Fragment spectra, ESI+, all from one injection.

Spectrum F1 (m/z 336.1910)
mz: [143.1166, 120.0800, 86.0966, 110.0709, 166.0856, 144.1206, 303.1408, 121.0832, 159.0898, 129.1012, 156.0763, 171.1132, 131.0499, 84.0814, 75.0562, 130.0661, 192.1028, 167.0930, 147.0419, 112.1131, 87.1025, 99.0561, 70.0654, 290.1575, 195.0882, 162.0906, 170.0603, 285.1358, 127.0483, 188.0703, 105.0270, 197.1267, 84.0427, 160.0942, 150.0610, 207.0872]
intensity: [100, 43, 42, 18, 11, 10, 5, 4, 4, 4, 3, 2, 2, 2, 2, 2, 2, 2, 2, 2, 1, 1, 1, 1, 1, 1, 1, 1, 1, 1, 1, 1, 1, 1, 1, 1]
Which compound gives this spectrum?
Ion C17H26N3O4+, likely [M+H]+ of C17H25N3O4; structure open. Retention 233 s.
Possible structures for C17H25N3O4 [M+H]+ (probability): Gly-Leu-Phe, CC(C)CC(NC(=O)CN)C(=O)NC(Cc1ccccc1)C(=O)O: 30%; Leu-Gly-Phe, CC(C)CC(N)C(=O)NCC(=O)NC(Cc1ccccc1)C(=O)O: 17%; something else: 53%
Assigned peaks: 86.0966 = C5H12N+; 110.0709 = C5H8N3+; 120.0800 = C8H10N+; 143.1166 = C7H15N2O+; 166.0856 = C9H12NO2+

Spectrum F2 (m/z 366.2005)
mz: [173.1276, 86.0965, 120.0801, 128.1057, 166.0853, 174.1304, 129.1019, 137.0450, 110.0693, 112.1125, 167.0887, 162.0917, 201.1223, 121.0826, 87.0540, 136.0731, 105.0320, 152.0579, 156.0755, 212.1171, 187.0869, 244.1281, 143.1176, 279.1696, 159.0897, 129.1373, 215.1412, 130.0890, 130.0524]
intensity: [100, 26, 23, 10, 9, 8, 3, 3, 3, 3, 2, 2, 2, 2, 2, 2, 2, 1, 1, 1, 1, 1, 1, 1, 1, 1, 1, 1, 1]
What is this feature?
[M+H]+ of C18H27N3O5; a weak lead is Ser-Leu-Phe, CC(C)CC(NC(=O)C(N)CO)C(=O)NC(Cc1ccccc1)C(=O)O or something close to it. Retention 238 s.
Possible structures for C18H27N3O5 [M+H]+ (probability): Ser-Leu-Phe, CC(C)CC(NC(=O)C(N)CO)C(=O)NC(Cc1ccccc1)C(=O)O: 26%; Ser-Ile-Phe, CCC(C)C(NC(=O)C(N)CO)C(=O)NC(Cc1ccccc1)C(=O)O: 7%; something else: 67%
Assigned peaks: 86.0965 = C5H12N+; 120.0801 = C8H10N+; 128.1057 = C7H14NO+; 166.0853 = C9H12NO2+; 173.1276 = C8H17N2O2+

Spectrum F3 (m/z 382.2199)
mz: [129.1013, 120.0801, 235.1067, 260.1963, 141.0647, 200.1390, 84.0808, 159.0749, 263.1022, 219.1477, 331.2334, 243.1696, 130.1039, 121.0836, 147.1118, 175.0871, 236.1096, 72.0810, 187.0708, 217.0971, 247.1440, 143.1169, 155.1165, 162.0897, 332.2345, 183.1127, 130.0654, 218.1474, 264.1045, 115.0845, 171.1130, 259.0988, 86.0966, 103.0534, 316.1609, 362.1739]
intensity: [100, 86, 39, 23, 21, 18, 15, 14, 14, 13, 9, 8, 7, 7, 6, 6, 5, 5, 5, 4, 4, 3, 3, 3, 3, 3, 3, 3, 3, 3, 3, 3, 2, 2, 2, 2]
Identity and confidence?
Fragments with one fitting formula: 120.0801 C8H10N+, 84.0808 C5H10N+, 72.0810 C4H10N+. Possible markers: 120.0801 (phenylalanine immonium), 84.0808 (lysine or pipecolate immonium). Retention 251 s.

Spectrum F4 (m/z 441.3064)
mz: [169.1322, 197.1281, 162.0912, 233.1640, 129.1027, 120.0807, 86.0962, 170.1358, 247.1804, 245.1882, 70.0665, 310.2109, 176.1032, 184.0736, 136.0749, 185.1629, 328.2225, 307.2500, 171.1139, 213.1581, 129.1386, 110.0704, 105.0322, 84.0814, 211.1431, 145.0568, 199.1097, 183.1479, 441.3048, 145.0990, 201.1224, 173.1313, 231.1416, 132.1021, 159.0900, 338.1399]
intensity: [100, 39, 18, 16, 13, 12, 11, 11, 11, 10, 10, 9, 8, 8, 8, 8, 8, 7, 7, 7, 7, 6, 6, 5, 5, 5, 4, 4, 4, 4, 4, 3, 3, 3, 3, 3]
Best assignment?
Ranked ion formulas (unconfirmed): C27H41N2O3+ 0.09. Fragments with one fitting formula: 129.1386 C7H17N2+, 120.0807 C8H10N+, 86.0962 C5H12N+, 84.0814 C5H10N+. Retention 253 s.

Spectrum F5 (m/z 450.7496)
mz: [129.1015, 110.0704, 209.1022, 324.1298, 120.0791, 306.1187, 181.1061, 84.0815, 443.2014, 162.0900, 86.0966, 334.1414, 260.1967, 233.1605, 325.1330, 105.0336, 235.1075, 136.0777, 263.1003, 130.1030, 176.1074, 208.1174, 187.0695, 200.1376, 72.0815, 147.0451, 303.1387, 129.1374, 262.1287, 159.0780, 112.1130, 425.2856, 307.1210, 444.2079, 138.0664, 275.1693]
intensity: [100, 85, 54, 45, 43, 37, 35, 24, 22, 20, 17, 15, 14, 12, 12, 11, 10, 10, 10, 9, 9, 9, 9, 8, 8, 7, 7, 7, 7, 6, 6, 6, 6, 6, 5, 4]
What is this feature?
Fragments with one fitting formula: 129.1374 C7H17N2+, 86.0966 C5H12N+, 84.0815 C5H10N+, 72.0815 C4H10N+. Possible markers: 86.0966 (leucine or isoleucine immonium), 84.0815 (lysine or pipecolate immonium). Retention 254 s.

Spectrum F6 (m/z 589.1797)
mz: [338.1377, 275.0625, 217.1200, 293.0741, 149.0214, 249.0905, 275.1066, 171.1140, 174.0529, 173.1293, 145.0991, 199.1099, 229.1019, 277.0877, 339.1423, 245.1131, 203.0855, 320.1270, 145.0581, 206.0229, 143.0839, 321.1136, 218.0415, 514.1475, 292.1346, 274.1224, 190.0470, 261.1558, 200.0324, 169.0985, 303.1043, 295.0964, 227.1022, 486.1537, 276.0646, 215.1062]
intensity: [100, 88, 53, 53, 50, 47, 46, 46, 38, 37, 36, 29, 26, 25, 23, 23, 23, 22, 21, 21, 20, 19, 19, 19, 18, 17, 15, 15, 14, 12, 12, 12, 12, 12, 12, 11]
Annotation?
Mass differences fit C2H5NO2 to 514.1475. Fragments with one fitting formula: 145.0581 C5H9N2O3+. Retention 281 s.

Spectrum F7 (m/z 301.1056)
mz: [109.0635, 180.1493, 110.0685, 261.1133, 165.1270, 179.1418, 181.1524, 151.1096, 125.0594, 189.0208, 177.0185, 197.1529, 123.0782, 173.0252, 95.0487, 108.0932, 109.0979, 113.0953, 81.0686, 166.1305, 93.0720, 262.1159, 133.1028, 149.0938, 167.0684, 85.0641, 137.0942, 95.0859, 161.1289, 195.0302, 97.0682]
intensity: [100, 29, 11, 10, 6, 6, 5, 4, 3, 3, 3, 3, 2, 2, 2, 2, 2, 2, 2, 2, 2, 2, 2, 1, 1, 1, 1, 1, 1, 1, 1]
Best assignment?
[M+H]+ of C17H16O5; a weak lead is 1,3-bis(4-hydroxy-3-methoxyphenyl)prop-2-en-1-one, COc1cc(C=CC(=O)c2ccc(O)c(OC)c2)ccc1O or something close to it. A better scan would help confirm this. Retention 294 s.
Possible structures for C17H16O5 [M+H]+ (probability): 1,3-bis(4-hydroxy-3-methoxyphenyl)prop-2-en-1-one, COc1cc(C=CC(=O)c2ccc(O)c(OC)c2)ccc1O: 32%; something else: 68%
Assigned peaks: 109.0635 = C7H9O+

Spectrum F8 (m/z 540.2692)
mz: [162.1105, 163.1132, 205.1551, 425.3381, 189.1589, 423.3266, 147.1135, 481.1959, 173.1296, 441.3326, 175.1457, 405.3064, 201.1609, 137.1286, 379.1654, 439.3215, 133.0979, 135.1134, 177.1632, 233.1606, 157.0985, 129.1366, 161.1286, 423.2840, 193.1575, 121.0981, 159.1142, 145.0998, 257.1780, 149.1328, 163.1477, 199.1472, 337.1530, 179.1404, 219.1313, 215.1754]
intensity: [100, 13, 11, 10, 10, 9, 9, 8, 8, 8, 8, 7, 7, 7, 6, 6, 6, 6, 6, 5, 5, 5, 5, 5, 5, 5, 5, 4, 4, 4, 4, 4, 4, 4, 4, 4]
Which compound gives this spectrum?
Best ion formula, uncertain: C26H42N3O7S+. A better scan would help confirm this. Retention 322 s.
Assigned peaks: 129.1366 = C7H17N2+; 145.0998 = C11H13+; 157.0985 = C12H13+; 159.1142 = C12H15+; 162.1105 = C7H16NO3+; 163.1477 = C12H19+; 173.1296 = C13H17+; 175.1457 = C13H19+; 177.1632 = C13H21+; 179.1404 = C12H19O+; 189.1589 = C9H21N2O2+; 193.1575 = C13H21O+; 199.1472 = C15H19+; 201.1609 = C15H21+; 337.1530 = C17H25N2O3S+; 379.1654 = C19H27N2O4S+; 405.3064 = C24H41N2O3+; 423.2840 = C23H39N2O5+; 481.1959 = C23H33N2O7S+

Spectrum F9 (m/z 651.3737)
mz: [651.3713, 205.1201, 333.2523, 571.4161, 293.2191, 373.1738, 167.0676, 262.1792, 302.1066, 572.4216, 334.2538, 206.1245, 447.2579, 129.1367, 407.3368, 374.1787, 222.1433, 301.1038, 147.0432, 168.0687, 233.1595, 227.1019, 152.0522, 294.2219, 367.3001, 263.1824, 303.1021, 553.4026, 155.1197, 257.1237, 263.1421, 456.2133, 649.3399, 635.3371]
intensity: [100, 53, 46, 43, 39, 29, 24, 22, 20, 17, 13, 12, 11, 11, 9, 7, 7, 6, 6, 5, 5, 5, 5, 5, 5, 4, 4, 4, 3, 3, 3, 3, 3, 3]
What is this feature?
Mass differences fit SO3 to 571.4161. Fragments with one fitting formula: 129.1367 C7H17N2+. Retention 325 s.

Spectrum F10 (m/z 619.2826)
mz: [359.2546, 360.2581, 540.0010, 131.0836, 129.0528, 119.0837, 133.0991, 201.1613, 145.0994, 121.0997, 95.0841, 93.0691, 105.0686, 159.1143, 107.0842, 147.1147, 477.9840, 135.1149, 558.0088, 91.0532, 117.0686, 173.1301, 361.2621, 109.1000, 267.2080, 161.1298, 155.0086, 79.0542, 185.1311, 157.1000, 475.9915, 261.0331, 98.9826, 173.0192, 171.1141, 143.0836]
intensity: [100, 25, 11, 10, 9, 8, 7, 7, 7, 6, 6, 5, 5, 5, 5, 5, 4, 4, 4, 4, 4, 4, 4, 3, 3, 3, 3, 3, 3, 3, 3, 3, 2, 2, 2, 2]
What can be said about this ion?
A weak lead: LPI 20:5, C29H47O12P, [M+H]+. Retention 373 s.
Assigned peaks: 91.0532 = C7H7+; 93.0691 = C7H9+; 95.0841 = C7H11+; 105.0686 = C8H9+; 107.0842 = C8H11+; 119.0837 = C9H11+; 121.0997 = C9H13+; 129.0528 = C6H9O3+; 131.0836 = C10H11+; 133.0991 = C10H13+; 135.1149 = C10H15+; 145.0994 = C11H13+; 147.1147 = C11H15+; 159.1143 = C12H15+; 201.1613 = C15H21+; 359.2546 = C23H35O3+

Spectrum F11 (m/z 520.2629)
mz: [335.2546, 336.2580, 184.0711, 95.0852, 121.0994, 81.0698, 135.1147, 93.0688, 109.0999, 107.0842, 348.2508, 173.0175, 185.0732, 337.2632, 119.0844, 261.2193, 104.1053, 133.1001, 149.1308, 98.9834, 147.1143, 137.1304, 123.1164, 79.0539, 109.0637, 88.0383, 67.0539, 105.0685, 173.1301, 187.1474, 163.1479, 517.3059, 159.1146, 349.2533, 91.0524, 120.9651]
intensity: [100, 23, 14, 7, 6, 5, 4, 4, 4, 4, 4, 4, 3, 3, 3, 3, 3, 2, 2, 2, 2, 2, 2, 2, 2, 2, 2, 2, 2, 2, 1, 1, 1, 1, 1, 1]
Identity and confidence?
A weak lead: LPS 18:3, C24H42NO9P, [M+H]+. Retention 376 s.
Assigned peaks: 81.0698 = C6H9+; 93.0688 = C7H9+; 95.0852 = C7H11+; 121.0994 = C9H13+; 135.1147 = C10H15+; 184.0711 = C5H15NO4P+; 335.2546 = C21H35O3+

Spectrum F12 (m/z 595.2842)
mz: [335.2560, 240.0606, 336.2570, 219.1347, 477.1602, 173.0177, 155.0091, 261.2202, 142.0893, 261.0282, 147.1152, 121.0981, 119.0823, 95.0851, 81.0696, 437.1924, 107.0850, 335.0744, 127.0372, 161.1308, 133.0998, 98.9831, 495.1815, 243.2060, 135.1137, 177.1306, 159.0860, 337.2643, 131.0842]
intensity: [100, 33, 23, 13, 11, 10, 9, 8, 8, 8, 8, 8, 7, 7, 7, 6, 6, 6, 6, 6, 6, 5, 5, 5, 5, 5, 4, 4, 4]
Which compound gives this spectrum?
Likely the lipid LPI 18:3 (C27H47O12P, [M+H]+). Retention 377 s.
Assigned peaks: 81.0696 = C6H9+; 95.0851 = C7H11+; 98.9831 = H4O4P+; 107.0850 = C8H11+; 127.0372 = C6H7O3+; 131.0842 = C10H11+; 133.0998 = C10H13+; 147.1152 = C11H15+; 155.0091 = C3H8O5P+; 161.1308 = C12H17+; 219.1347 = C14H19O2+; 261.0282 = C13H10O4P+; 261.2202 = C18H29O+; 335.2560 = C21H35O3+; 437.1924 = C19H34O9P+

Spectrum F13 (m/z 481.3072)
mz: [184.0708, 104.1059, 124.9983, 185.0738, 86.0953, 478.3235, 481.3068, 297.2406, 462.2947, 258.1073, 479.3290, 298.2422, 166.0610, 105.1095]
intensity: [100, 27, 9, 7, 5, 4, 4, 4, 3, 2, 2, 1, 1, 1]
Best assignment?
A weak lead: LPC 15:1, C23H46NO7P, [M+H]+. The selected precursor is its M+1 isotope peak. Retention 383 s.

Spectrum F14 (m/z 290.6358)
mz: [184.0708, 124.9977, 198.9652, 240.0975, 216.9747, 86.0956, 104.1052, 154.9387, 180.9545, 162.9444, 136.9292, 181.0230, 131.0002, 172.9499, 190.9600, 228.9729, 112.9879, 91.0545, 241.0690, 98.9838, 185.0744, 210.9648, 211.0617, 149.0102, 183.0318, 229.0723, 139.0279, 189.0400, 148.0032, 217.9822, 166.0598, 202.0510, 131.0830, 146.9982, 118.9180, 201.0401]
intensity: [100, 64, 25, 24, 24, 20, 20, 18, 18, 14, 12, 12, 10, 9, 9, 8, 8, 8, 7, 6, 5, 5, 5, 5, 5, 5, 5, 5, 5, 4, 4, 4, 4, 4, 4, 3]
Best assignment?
Fragments with one fitting formula: 86.0956 C5H12N+. Retention 387 s.

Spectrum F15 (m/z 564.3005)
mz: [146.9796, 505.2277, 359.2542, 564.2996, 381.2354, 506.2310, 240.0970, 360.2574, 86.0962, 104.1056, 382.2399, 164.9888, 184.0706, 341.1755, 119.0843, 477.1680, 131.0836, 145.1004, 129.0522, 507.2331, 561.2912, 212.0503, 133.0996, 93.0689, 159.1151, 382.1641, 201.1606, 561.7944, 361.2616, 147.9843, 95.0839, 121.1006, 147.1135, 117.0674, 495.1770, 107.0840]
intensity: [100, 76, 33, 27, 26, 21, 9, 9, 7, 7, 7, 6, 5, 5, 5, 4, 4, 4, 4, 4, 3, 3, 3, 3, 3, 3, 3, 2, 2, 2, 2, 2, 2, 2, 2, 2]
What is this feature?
Likely the lipid LPC 20:5 (C28H48NO7P, [M+Na]+). Retention 387 s.
Assigned peaks: 86.0962 = C5H12N+; 104.1056 = C5H14NO+; 119.0843 = C9H11+; 146.9796 = C2H5NaO4P+; 505.2277 = C25H39NaO7P+; 564.2996 = C28H48NNaO7P+ precursor

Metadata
Source given for the study: food metagenome
MS platform: maXis
This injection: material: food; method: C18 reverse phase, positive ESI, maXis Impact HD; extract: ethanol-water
Data set: GFOP - Food - Plate1-26;28
Keywords: Food, Global FoodOmics, GFOP, Beverage
